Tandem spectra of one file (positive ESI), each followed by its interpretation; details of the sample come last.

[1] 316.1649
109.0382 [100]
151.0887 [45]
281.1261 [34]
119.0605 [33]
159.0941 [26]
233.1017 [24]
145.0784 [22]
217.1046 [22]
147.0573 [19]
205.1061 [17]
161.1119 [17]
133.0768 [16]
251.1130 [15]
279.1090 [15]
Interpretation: Precursor loses H2O + NH3 to 281.1261. By mass alone: 119.0605 C7H7N2+. Retention time: 1.8 min.

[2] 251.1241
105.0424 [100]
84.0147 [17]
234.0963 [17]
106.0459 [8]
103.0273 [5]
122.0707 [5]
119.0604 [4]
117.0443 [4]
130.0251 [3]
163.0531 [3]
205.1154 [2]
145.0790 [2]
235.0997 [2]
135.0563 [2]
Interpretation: Precursor loses NH3 to 234.0963. Candidate ion formulas, none certain: C9H19N2O6+ 0.83. The first would be C9H18N2O6 as [M+H]+. Retention time: 1.8 min.

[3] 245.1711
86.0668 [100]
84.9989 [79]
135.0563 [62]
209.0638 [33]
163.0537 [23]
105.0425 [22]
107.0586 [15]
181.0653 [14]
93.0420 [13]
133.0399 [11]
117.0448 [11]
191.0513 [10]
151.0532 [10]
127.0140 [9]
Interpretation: No annotation. Retention time: 1.8 min.

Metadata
Sample origin: Cortinarius cacaocolor
Acquired on: impact HD
Setting: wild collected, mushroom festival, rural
Material: mushroom fruiting body tissue
Extract: methanol
Project: Mount Pisgah Mushrooms 2019 Samples
